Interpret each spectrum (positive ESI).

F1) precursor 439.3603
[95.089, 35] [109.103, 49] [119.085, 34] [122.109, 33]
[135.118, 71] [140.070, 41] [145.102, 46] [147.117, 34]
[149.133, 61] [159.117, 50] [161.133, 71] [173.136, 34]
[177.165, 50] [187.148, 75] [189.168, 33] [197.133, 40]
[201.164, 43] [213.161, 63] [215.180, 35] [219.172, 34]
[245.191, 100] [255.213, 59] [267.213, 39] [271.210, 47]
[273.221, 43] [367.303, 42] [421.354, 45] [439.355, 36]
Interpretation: Ion formula probably C30H47O2+. RT 9.9 min.

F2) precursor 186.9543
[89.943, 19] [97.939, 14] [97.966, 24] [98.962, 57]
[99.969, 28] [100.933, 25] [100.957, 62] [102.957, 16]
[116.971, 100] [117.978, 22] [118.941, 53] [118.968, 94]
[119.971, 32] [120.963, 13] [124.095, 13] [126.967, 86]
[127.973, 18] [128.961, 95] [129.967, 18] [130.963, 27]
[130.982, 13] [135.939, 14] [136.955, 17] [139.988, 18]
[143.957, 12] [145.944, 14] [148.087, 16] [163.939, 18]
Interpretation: Likely inorganic or metal-containing ion. RT 16.5 min.

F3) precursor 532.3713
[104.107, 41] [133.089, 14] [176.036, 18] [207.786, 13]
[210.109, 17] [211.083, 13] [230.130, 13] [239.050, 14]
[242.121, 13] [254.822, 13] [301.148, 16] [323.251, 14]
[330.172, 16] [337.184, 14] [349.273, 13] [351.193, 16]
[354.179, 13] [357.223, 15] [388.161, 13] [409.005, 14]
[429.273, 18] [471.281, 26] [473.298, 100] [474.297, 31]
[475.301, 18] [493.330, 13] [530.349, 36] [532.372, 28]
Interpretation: Ion formula probably C26H56NNaO6P+. A better scan would help confirm this. RT 10.4 min.

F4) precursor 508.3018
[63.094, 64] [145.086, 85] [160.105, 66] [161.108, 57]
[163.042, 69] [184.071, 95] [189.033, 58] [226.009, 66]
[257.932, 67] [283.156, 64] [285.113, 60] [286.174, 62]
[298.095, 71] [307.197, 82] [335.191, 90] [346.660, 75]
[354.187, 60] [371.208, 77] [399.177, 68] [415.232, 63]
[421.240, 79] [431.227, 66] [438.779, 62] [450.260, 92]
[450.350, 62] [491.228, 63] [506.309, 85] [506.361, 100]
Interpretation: Composition C24H47NO8P+; not identified further. This ion alone may not settle the call. RT 10.2 min.

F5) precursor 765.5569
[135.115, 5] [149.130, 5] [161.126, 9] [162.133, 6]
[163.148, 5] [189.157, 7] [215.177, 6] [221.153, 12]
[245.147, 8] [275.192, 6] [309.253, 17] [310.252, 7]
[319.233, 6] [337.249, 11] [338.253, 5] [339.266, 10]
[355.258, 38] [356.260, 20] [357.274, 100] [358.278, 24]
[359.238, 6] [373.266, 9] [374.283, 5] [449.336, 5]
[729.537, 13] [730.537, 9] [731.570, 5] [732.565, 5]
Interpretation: Ion C48H77O7+, likely [M+H]+ of C48H76O7; structure open. Much of the strong signal is not assigned to this ion. RT 12.8 min.

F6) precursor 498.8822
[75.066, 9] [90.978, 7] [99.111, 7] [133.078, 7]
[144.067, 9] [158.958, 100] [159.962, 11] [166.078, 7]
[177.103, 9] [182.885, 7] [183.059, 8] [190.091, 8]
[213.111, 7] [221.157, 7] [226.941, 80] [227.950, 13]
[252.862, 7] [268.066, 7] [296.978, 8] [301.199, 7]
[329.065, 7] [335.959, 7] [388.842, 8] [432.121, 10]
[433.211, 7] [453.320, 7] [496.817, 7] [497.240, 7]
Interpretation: Likely inorganic or metal-containing ion. A better scan would help confirm this. RT 16.2 min.

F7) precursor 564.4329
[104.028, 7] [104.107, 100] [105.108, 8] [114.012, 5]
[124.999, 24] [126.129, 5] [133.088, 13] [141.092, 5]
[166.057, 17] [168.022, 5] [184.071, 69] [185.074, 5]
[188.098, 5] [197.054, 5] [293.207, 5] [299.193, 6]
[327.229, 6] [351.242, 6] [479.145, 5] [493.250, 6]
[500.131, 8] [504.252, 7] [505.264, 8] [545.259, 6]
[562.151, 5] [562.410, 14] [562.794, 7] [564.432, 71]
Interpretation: Tentatively the lipid LPC O-22:1 (C30H62NO6P, [M+H]+). A better scan would help confirm this. RT 11.7 min.

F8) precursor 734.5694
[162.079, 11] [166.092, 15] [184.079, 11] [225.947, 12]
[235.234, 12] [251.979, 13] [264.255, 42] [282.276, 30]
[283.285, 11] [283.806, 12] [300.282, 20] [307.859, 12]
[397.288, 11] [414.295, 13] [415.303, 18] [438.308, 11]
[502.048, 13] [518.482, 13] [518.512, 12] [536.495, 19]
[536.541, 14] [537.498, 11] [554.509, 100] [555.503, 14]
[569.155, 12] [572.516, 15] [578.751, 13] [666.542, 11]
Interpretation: Ion formula probably C40H81NO8P+. RT 13.6 min.

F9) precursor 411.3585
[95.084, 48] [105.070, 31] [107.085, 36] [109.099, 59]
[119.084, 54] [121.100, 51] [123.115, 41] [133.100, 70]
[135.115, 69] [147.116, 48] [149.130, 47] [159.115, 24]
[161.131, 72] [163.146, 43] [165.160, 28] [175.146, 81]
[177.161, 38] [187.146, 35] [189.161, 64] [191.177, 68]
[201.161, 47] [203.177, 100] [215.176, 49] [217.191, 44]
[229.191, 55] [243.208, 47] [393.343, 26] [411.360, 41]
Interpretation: Ion C29H47O+, likely [M+H]+ of C29H46O; structure open. Much of the strong signal is not assigned to this ion. RT 12.0 min.

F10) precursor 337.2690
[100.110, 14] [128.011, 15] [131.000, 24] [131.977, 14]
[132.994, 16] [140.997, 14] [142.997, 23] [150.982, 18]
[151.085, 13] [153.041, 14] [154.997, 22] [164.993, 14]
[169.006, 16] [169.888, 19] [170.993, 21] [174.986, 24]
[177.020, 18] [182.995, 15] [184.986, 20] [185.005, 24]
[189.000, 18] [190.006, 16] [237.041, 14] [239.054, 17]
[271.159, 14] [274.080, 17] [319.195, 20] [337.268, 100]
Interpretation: Ion formula probably C19H38NaO3+. This ion alone may not settle the call. Much of the strong signal is not assigned to this ion. RT 12.0 min.

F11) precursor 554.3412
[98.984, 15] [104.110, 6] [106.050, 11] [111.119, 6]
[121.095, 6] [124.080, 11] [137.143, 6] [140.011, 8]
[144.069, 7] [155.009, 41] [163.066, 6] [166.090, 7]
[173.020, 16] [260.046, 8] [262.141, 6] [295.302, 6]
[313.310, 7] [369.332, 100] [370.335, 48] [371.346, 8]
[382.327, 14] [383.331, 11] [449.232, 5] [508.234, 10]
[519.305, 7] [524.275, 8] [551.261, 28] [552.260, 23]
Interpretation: Tentatively the lipid LPS 20:0 (C26H52NO9P, [M+H]+). RT 11.4 min.

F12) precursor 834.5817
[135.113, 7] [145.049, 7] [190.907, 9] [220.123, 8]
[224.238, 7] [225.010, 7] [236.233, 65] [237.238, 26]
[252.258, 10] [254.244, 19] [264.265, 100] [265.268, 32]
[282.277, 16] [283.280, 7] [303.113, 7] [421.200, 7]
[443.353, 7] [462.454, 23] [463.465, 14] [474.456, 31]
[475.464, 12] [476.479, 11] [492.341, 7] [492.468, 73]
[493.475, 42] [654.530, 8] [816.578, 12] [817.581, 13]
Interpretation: Ion formula probably C44H84NO13+. RT 13.1 min.

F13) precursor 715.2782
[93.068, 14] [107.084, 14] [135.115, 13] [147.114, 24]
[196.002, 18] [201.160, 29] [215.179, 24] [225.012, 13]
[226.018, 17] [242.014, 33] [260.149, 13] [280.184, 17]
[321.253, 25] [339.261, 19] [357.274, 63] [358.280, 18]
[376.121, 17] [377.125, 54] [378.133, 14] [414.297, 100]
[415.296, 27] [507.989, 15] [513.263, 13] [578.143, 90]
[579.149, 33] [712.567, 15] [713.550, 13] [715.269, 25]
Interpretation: Ion formula probably C42H44NaO9+. A better scan would help confirm this. RT 13.3 min.

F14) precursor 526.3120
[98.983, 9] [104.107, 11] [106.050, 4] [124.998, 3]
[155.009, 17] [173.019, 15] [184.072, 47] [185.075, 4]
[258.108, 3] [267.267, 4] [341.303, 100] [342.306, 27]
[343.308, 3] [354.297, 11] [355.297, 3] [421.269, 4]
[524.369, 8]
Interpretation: Tentatively the lipid LPS 18:0 (C24H48NO9P, [M+H]+). RT 10.2 min.

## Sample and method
Sample origin: Homo sapiens
MS platform: maXis
Study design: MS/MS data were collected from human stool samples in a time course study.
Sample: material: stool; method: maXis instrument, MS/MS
Study: Human Stool Study from Human Stool
